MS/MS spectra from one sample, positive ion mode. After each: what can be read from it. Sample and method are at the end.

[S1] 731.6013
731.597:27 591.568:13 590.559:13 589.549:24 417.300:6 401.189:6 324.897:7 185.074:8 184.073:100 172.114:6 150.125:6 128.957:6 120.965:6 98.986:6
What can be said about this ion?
Ion formula C41H84N2O6P+; adduct and structure open. This scan alone may not settle the call. Eluted at 12.3 min.
Peak assignments: 731.597: precursor | 590.559: C35H77NO3P+

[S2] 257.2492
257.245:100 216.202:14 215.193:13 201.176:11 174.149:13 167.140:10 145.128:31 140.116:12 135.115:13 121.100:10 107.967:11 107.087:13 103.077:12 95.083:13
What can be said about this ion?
Best ion formula, uncertain: C16H33O2+. Some main peaks are unassigned, so the spectrum may be mixed. Eluted at 12.3 min.

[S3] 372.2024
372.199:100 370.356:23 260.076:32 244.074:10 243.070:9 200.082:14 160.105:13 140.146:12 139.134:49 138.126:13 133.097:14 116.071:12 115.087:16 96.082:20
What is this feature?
Fragments with one fitting formula: 116.071 C5H10NO2+, 115.087 C5H11N2O+, 96.082 C6H10N+. Eluted at 12.4 min.

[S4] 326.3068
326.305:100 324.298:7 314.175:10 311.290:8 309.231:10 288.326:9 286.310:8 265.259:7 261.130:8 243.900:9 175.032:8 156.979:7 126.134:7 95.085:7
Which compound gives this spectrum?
Best ion formula, uncertain: C20H40NO2+. Eluted at 12.4 min.

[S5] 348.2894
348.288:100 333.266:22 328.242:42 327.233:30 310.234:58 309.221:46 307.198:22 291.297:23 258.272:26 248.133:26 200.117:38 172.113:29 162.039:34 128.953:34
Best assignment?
Best ion formula, uncertain: C20H39NNaO2+. This ion alone may not settle the call. Some main peaks are unassigned, so the spectrum may be mixed. Eluted at 12.4 min.

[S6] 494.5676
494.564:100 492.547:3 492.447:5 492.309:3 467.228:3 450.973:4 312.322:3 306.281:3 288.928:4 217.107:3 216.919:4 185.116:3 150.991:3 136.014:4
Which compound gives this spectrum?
Best ion formula, uncertain: C34H72N+. This scan alone may not settle the call. Eluted at 12.4 min.

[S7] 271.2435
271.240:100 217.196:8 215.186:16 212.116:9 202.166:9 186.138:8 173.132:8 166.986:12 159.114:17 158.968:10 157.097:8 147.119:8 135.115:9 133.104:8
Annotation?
Ion formula C20H31+; adduct and structure open. This scan alone may not settle the call. Eluted at 12.5 min.

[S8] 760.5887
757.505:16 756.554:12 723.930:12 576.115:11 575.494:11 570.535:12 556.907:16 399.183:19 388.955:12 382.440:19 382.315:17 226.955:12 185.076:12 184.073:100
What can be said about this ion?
Probably PC 34:1, C42H82NO8P, as [M+H]+. Eluted at 12.5 min.

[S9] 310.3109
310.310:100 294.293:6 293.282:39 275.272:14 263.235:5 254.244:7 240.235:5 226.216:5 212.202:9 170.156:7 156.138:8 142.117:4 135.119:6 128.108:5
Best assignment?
Best ion formula, uncertain: C20H40NO+. Eluted at 12.6 min.
Peak assignments: 310.310: precursor | 293.282: C20H37O+ (loss of NH3) | 275.272: C20H35+ (loss of H2O + NH3) | 226.216: C14H28NO+ (loss of C6H12) | 212.202: C13H26NO+ (loss of C7H14) | 156.138: C9H18NO+ | 128.108: C7H14NO+

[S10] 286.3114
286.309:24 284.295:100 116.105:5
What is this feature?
Ion formula C18H40NO+; adduct and structure open. Eluted at 12.6 min.

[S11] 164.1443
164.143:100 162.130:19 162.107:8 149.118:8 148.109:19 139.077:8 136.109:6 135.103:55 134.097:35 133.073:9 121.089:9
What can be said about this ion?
C11H18N+; most likely C11H17N as [M+H]+. No structure assigned. This scan alone may not settle the call. Eluted at 12.7 min.
Peak assignments: 164.143: precursor | 134.097: C9H12N+ (loss of C2H6)

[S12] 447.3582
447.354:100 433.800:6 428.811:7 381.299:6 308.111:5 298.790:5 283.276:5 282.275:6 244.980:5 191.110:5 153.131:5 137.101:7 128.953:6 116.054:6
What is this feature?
Best ion formula, uncertain: C25H48N2NaO3+. This ion alone may not settle the call. Eluted at 12.7 min.

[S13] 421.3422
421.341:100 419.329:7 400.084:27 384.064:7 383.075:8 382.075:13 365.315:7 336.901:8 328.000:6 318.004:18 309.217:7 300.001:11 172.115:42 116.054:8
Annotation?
No annotation. Eluted at 12.7 min.

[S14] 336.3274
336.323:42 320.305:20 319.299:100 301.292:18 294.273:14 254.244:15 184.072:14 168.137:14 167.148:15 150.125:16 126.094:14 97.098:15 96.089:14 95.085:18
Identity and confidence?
Best ion formula, uncertain: C22H42NO+. Eluted at 12.8 min.

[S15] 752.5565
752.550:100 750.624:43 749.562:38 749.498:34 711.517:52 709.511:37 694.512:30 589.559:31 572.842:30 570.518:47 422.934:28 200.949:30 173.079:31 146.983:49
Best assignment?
Best ion formula, uncertain: C41H80NNaO7P+. This ion alone may not settle the call. Eluted at 12.8 min.

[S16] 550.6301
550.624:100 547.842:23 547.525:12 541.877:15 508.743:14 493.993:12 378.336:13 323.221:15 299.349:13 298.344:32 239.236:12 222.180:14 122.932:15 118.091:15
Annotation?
Best ion formula, uncertain: C38H80N+. Some main peaks are unassigned, so the spectrum may be mixed. Eluted at 12.8 min.

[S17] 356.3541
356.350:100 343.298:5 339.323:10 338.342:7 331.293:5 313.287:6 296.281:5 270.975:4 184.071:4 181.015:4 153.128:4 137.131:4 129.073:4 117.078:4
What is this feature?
Neutral losses: NH3 to 339.323, H2O to 338.342. Eluted at 12.8 min.

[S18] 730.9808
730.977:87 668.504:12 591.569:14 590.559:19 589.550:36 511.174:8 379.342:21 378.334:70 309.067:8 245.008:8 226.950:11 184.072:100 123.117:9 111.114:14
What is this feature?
Fragments with one fitting formula: 123.117 C9H15+. Eluted at 12.8 min.

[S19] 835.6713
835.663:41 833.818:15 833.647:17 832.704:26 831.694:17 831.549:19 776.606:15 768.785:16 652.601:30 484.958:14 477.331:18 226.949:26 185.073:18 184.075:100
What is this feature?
Best ion formula, uncertain: C47H93N2NaO6P+. This ion alone may not settle the call. Eluted at 12.8 min.

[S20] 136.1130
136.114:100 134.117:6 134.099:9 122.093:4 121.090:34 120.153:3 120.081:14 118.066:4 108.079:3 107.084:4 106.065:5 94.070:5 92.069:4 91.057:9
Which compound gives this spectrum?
Formula candidates: C9H14N+ (score 0.64, explains 46%). If right, neutral C9H13N, [M+H]+. Assuming C9H14N+: fragment formulas: 120.081 C8H10N+, 108.079 C7H10N+, 107.084 C8H11+, 106.065 C7H8N+. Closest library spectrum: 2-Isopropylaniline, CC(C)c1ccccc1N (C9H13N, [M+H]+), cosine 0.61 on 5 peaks; too weak to name it. Eluted at 13.0 min.

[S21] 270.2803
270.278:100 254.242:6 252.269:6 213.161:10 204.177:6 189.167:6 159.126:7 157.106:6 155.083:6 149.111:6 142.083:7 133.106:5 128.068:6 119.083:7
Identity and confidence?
Best ion formula, uncertain: C17H36NO+. This scan alone may not settle the call. Eluted at 13.0 min.

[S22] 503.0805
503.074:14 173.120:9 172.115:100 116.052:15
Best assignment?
Formula candidates: C19H23N2O10S2+ (score 0.21, explains 61%). Eluted at 13.1 min.

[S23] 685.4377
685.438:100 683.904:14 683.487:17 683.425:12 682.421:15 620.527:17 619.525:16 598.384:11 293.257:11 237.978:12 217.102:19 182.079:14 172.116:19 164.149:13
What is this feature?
Ion formula C42H63NaO4P+; adduct and structure open. This ion alone may not settle the call. Eluted at 13.1 min.

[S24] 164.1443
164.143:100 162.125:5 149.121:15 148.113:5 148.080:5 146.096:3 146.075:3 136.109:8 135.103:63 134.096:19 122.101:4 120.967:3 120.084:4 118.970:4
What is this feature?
C11H18N+; most likely C11H17N as [M+H]+. No structure assigned. This scan alone may not settle the call. Eluted at 13.1 min.
Peak assignments: 164.143: precursor | 148.113: C10H14N+ (loss of CH4) | 134.096: C9H12N+ (loss of C2H6)

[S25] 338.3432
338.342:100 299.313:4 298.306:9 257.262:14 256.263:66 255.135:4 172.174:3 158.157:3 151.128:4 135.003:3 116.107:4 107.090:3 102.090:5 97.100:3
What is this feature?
C22H44NO+; most likely C22H43NO as [M+H]+. No structure assigned. Eluted at 13.1 min.
Peak assignments: 338.342: precursor | 256.263: C16H34NO+ (loss of C6H10) | 116.107: C6H14NO+ | 102.090: C5H12NO+ | 97.100: C7H13+

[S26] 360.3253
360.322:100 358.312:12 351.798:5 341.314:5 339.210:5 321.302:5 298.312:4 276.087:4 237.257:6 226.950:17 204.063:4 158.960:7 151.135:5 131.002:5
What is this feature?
Best ion formula, uncertain: C22H43NNaO+. This ion alone may not settle the call. Eluted at 13.1 min.

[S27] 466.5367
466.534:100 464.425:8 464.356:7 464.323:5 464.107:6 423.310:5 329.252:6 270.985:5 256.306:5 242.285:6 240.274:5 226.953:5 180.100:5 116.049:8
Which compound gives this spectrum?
Best ion formula, uncertain: C32H68N+. Eluted at 13.1 min.

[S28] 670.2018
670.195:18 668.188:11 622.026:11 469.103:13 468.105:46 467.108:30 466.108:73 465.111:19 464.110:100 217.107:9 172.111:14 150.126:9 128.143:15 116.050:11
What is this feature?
Fragments with one fitting formula: 128.143 C8H18N+. Formula candidates: C26H40NO17S+ (score 0.14, explains 86%). Eluted at 13.1 min.

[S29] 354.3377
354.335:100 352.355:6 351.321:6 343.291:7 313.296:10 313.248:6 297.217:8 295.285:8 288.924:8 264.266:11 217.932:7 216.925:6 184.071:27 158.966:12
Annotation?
No confident match or formula. Eluted at 13.2 min.

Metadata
Organism: Streptococcus parasanguinis
Instrument: maXis
Preparation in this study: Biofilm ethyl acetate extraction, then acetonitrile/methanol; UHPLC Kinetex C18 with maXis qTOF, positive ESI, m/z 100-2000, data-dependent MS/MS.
Sample: material: biofilm extract
Project: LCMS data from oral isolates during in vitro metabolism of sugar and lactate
Tags: oral bacteria
